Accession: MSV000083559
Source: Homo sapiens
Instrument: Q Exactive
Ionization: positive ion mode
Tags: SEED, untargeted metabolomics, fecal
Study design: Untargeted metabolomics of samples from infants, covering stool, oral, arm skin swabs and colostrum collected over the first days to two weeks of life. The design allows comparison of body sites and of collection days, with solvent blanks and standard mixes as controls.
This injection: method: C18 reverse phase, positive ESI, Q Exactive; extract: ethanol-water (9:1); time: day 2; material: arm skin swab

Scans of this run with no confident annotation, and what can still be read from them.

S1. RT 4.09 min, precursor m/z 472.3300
strong (>30%): 143.1070 [C8H15O2+] 133.1015 [C10H13+] 125.0964 121.1015 111.0807 [C7H11O+] 109.1015 [C8H13+] 107.0859 [C8H11+] 99.0807 [C6H11O+] 97.1014 [C7H13+] 95.0857 [C7H11+] 93.0701 [C7H9+] 81.0702 [C6H9+]
medium (5-30%): 135.1172 [C10H15+] 123.0808 119.0857 [C9H11+] 109.0651 [C7H9O+] 97.0651 [C6H9O+] 95.0493 [C6H7O+] 83.0859 [C6H11+] 71.0860 [C5H11+] 69.0704 [C5H9+] 67.0547 [C5H7+]
Annotation?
Best ion formula, uncertain: C25H46NO7+. This spectrum alone may not be enough to confirm it. Confidence 0.56.

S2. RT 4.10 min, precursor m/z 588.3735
strong (>30%): 245.1383 [C12H21O5+] 227.1283 [C12H19O4+] 189.1125 [C9H17O4+] 125.0964 109.1014 [C8H13+] 107.0857 [C8H11+] 97.1014 [C7H13+] 95.0858 [C7H11+] 93.0700 [C7H9+] 81.0702 [C6H9+] 67.0547 [C5H7+] 59.0497 [C3H7O+]
medium (5-30%): 228.1323 133.1015 [C10H13+] 123.0807 121.1013 111.0807 [C7H11O+] 97.0650 [C6H9O+] 89.0599 [C4H9O2+] 83.0858 [C6H11+] 83.0496 [C5H7O+] 55.0548 [C4H7+]
Annotation?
C30H54NO10+; most likely C30H50O10 as [M+NH4]+. No structure assigned. This scan alone may not settle the call. Confidence 0.79.

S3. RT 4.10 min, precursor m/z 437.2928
strong (>30%): 437.2912 [precursor]
medium (5-30%): 253.0872 149.0600 [C9H9O2+] 125.0966 109.1013 [C8H13+] 107.0858 [C8H11+] 99.0807 [C6H11O+] 95.0857 [C7H11+] 93.0703 [C7H9+] 81.0702 [C6H9+] 71.0859 [C5H11+]
weak (<5%): 151.1119 [C10H15O+] 147.1168 [C11H15+] 133.1014 [C10H13+] 123.0805 121.1014 111.0807 [C7H11O+] 105.0701 [C8H9+] 97.1014 [C7H13+] 97.0650 [C6H9O+] 69.0703 [C5H9+] 67.0547 [C5H7+]
Identity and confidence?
Best ion formula, uncertain: C25H41O6+. Confidence 0.82.
